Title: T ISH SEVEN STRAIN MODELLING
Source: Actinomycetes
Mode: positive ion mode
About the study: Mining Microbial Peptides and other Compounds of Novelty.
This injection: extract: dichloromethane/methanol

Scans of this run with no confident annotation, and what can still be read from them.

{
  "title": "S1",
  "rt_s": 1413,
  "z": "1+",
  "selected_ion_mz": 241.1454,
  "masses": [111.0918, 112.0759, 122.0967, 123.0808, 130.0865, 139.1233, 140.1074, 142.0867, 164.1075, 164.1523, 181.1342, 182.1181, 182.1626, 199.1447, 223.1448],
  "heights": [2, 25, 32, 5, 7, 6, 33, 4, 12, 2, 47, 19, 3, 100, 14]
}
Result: No formula scored well. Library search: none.

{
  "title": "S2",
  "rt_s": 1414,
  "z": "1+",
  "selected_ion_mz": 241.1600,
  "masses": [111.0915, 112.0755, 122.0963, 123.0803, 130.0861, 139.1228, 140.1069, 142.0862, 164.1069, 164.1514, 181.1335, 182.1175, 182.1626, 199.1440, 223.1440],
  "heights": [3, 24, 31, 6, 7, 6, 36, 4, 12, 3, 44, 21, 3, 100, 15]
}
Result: No formula scored well. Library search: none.

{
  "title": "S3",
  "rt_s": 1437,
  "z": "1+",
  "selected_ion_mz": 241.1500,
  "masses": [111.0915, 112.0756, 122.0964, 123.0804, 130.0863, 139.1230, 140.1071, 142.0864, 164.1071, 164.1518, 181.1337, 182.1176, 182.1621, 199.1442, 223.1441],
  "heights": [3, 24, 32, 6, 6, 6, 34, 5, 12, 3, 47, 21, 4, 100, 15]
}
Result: No formula scored well. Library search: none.

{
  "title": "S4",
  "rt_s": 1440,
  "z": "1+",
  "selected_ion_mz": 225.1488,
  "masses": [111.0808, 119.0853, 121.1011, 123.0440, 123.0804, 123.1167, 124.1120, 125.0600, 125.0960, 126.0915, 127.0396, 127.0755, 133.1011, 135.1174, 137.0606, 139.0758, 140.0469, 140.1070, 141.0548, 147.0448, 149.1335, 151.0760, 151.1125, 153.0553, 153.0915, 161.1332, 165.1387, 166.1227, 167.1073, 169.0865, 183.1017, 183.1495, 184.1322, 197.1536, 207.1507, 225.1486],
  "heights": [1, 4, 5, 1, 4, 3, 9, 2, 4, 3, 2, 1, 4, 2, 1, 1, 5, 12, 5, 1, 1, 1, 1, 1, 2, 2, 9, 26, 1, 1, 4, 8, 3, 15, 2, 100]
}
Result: C13H21O3+; most likely C13H20O3 as [M+H]+. No structure assigned.

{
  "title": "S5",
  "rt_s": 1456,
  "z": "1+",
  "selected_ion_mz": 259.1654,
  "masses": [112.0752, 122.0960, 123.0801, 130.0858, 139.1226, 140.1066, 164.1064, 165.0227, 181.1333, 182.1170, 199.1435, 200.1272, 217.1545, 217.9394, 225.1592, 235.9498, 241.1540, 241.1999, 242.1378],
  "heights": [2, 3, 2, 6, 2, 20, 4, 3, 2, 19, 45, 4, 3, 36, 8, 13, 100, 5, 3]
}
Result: C12H23N2O4+; most likely C12H22N2O4 as [M+H]+. No structure assigned. Estimated probability 0.83.
Annotated peaks: 200.1272 C10H18NO3+ loss of C2H5NO; 241.1540 C12H21N2O3+ loss of H2O

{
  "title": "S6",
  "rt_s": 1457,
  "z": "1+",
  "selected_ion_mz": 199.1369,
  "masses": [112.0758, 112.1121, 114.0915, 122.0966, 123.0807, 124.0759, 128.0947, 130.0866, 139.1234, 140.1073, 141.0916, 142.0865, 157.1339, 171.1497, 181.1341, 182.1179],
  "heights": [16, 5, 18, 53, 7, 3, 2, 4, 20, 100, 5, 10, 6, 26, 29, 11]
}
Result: No formula scored well. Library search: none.

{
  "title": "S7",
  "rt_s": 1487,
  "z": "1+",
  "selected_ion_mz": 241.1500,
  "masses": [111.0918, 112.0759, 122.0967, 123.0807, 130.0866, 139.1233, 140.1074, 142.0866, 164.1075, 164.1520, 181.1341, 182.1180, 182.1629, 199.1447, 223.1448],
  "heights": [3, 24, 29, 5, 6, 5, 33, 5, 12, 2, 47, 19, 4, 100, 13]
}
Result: No formula scored well. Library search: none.

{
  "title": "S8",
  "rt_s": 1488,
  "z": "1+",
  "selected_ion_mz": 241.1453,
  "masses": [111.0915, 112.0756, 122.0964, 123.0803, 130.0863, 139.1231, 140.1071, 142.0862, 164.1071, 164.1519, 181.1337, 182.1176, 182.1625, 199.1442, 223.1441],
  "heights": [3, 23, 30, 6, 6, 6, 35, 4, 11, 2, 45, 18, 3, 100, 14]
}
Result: No formula scored well. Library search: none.

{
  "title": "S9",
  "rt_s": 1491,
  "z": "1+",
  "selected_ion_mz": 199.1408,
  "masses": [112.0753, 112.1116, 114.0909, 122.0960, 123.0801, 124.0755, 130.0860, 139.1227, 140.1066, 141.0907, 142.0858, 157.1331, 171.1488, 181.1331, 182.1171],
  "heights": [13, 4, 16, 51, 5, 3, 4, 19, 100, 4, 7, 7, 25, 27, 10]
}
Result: No formula scored well. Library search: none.

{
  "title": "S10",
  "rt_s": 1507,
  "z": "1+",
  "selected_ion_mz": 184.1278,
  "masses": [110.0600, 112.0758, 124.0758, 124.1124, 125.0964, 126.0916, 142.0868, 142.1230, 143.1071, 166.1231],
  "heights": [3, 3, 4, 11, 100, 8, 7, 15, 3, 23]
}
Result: No formula scored well. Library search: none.

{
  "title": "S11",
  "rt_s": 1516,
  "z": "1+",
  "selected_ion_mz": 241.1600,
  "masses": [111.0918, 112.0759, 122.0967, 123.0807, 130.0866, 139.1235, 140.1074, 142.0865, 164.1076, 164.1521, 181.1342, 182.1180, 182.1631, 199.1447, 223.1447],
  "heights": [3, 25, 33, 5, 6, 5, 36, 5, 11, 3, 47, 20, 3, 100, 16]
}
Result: No formula scored well. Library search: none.

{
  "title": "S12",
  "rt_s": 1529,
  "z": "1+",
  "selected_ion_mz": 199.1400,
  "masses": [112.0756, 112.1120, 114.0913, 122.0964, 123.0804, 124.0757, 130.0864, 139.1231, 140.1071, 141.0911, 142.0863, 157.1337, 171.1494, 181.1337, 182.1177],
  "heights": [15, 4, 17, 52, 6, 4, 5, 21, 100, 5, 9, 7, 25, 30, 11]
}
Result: No formula scored well. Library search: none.

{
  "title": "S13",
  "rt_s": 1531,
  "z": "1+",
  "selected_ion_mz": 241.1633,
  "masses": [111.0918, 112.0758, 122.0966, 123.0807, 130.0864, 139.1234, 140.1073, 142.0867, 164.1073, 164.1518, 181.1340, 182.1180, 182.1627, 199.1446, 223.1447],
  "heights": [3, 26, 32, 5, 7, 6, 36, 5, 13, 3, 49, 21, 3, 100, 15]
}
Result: No formula scored well. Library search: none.

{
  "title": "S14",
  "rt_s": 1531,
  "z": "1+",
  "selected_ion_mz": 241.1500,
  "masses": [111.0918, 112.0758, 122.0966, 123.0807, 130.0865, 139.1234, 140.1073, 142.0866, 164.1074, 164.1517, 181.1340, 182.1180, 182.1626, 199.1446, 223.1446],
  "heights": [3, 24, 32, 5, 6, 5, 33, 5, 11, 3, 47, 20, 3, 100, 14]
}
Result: No formula scored well. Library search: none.

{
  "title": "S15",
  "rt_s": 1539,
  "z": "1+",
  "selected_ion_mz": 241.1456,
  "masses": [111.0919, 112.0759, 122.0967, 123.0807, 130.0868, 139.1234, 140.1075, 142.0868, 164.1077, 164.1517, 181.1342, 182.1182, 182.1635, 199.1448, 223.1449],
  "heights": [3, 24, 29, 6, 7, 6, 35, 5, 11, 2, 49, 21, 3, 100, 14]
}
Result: No formula scored well. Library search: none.

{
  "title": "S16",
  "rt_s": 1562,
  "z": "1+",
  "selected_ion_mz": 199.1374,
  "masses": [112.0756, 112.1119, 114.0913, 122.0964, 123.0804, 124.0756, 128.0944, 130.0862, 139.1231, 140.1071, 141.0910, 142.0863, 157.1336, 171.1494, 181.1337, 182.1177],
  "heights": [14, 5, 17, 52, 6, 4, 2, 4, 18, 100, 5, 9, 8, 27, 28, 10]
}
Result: No formula scored well. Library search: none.
